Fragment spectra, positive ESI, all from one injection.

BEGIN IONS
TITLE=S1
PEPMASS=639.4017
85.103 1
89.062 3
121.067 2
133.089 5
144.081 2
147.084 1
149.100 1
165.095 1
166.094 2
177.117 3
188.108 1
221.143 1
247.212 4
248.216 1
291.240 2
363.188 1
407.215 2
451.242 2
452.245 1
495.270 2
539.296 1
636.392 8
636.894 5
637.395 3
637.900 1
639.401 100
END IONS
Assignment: Ion formula probably C33H60NaO10+. This ion alone may not settle the call. RT = 7.0 min

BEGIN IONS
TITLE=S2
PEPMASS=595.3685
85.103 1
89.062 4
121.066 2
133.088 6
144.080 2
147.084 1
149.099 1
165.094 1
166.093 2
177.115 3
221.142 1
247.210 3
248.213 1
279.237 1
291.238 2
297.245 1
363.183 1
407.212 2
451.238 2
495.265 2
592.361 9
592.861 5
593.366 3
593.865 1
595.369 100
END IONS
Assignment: By mass alone: 89.062 C4H9O2+, 85.103 C6H13+. Possible markers: 89.062 (polyethylene glycol unit). RT = 7.0 min

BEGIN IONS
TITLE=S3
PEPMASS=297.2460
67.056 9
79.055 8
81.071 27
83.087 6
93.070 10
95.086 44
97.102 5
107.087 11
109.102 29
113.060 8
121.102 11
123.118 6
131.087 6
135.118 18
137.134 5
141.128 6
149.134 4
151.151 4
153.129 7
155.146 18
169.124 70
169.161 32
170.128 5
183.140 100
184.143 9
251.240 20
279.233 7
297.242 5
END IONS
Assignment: Composition C18H33O3+; not identified further. This scan alone may not settle the call. RT = 7.0 min.
Peaks: m/z 67.056 C5H7+; m/z 79.055 C6H7+; m/z 81.071 C6H9+; m/z 83.087 C6H11+; m/z 93.070 C7H9+; m/z 95.086 C7H11+; m/z 97.102 C7H13+; m/z 107.087 C8H11+; m/z 109.102 C8H13+; m/z 113.060 C6H9O2+; m/z 121.102 C9H13+; m/z 123.118 C9H15+; m/z 131.087 C10H11+; m/z 135.118 C10H15+; m/z 137.134 C10H17+; m/z 141.128 C9H17O+; m/z 149.134 C11H17+; m/z 153.129 C10H17O+; m/z 169.124 C10H17O2+; m/z 169.161 C11H21O+; m/z 183.140 C11H19O2+; m/z 251.240 C17H31O+; m/z 279.233 C18H31O2+; m/z 297.242 precursor

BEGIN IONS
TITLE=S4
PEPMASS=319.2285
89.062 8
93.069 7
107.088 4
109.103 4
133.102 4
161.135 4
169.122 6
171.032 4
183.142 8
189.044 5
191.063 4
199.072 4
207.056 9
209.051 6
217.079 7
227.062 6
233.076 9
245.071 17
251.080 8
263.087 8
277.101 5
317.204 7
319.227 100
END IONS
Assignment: Ion formula probably C18H32NaO3+. This ion alone may not settle the call. RT = 7.0 min

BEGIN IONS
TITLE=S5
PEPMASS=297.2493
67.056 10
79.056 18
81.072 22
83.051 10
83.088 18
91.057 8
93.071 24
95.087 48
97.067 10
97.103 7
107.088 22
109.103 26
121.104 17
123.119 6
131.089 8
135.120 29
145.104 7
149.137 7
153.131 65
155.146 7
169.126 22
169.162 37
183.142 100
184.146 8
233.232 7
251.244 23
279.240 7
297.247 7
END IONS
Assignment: Losses from the precursor: CH2O2 to 251.244. By mass alone: 97.103 C7H13+, 95.087 C7H11+, 93.071 C7H9+, 83.051 C5H7O+, 79.056 C6H7+, 67.056 C5H7+. RT = 7.0 min

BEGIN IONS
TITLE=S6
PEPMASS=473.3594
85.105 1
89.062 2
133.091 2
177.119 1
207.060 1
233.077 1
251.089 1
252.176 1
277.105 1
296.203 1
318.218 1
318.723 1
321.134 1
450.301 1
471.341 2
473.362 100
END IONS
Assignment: Ion formula probably C30H49O4+. This scan alone may not settle the call. RT = 7.4 min

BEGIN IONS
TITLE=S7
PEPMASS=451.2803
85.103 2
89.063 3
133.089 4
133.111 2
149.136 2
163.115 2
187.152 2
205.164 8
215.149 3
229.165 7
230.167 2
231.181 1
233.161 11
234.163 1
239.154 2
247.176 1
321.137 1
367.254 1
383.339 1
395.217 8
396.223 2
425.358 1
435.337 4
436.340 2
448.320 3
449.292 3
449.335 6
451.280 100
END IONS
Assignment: Losses from the precursor: C4H8 to 395.217. By mass alone: 85.103 C6H13+. RT = 7.8 min

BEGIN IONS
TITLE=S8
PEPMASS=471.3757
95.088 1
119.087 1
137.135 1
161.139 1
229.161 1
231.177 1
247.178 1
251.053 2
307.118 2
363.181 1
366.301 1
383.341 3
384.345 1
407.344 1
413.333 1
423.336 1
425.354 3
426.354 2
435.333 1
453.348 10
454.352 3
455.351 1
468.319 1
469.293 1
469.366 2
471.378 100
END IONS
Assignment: Losses from the precursor: CH3NO to 426.354. By mass alone: 161.139 C6H17N4O+. Formula candidates: C26H51N2O5+ (score 0.19, explains 73%). RT = 7.8 min

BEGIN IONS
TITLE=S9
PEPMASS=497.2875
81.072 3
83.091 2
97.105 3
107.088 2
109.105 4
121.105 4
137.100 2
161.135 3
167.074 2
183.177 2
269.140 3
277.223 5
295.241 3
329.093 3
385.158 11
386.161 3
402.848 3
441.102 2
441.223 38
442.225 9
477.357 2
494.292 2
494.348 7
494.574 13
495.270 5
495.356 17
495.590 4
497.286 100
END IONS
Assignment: Losses from the precursor: C4H8 to 441.223. By mass alone: 81.072 C6H9+. RT = 8.2 min

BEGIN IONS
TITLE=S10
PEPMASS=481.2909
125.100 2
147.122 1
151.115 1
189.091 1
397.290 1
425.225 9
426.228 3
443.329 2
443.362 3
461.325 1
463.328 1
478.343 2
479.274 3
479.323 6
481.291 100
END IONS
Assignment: Ion formula probably C32H37N2O2+. This scan alone may not settle the call. RT = 8.2 min

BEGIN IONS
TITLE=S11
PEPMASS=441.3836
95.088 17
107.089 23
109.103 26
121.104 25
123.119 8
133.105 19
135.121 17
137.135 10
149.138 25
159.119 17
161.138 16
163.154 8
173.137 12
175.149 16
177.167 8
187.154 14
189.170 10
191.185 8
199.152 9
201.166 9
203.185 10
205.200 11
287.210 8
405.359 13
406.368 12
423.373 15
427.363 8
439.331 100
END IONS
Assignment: Losses from the precursor: H2O to 423.373. By mass alone: 163.154 C6H19N4O+, 109.103 C8H13+. RT = 8.3 min

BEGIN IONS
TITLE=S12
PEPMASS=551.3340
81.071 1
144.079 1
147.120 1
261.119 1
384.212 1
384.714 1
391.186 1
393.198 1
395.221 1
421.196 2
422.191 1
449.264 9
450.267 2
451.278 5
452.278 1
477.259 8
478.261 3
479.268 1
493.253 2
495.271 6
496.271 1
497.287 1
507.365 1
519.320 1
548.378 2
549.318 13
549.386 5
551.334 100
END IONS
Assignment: Losses from the precursor: C4H8 to 495.271. By mass alone: 81.071 C6H9+. RT = 8.4 min

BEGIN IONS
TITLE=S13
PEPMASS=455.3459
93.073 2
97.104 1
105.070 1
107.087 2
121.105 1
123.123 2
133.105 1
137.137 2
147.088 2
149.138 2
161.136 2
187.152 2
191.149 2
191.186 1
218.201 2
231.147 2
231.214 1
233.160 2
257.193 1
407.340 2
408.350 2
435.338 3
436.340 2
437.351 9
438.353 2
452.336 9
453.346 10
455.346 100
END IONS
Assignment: Losses from the precursor: HF to 435.338, CH4S to 407.340. By mass alone: 107.087 C8H11+. RT = 8.4 min

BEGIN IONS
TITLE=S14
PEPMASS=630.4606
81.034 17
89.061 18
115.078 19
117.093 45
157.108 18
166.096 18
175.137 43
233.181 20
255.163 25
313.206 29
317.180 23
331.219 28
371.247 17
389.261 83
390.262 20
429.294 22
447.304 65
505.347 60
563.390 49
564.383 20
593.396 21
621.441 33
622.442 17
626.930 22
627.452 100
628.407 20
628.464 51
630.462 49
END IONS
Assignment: By mass alone: 117.093 C6H13O2+, 89.061 C4H9O2+. Possible markers: 89.061 (polyethylene glycol unit). RT = 8.6 min

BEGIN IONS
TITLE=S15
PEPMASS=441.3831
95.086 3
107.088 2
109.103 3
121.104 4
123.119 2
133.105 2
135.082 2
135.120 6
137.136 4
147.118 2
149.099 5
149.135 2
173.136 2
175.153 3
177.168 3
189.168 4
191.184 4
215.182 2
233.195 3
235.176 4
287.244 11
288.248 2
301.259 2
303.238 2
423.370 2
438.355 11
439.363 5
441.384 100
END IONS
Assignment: Losses from the precursor: H2O to 423.370. By mass alone: 109.103 C8H13+, 95.086 C7H11+. RT = 8.9 min

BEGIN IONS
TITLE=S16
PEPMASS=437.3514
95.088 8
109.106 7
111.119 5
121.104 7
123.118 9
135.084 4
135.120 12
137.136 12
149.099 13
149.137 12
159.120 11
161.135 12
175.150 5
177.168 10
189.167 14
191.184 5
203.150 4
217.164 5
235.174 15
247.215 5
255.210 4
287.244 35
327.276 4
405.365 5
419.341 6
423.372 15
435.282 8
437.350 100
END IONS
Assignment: Losses from the precursor: H2O to 419.341. By mass alone: 123.118 C9H15+. RT = 8.9 min

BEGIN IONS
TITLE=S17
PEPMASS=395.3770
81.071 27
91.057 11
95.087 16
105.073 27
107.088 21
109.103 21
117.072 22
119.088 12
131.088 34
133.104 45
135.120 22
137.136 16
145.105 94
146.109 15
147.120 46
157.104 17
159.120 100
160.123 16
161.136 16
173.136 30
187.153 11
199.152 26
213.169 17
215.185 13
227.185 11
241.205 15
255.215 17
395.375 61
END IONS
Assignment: By mass alone: 109.103 C8H13+, 95.087 C7H11+, 81.071 C6H9+. RT = 9.2 min

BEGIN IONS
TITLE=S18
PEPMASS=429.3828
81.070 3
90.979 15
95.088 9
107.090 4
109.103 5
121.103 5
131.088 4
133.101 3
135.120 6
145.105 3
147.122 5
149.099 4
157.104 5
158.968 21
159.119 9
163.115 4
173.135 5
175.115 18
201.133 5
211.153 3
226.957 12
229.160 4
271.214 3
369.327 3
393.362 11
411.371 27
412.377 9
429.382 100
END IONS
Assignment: Losses from the precursor: H2O to 411.371, 2 H2O to 393.362. By mass alone: 121.103 C9H13+, 109.103 C8H13+. RT = 9.4 min

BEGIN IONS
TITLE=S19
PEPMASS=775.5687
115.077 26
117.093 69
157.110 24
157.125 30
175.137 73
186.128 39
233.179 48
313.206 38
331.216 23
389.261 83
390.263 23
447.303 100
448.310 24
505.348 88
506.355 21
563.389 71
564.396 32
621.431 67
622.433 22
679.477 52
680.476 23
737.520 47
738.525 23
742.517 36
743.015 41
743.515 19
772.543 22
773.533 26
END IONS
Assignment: By mass alone: 117.093 C6H13O2+, 115.077 C6H11O2+. RT = 9.6 min

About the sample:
Source: Homo sapiens
Mass spectrometer: impact
Method: C18 RP-UHPLC, positive mode, Bruker Maxis Impact
Material: Urine
Data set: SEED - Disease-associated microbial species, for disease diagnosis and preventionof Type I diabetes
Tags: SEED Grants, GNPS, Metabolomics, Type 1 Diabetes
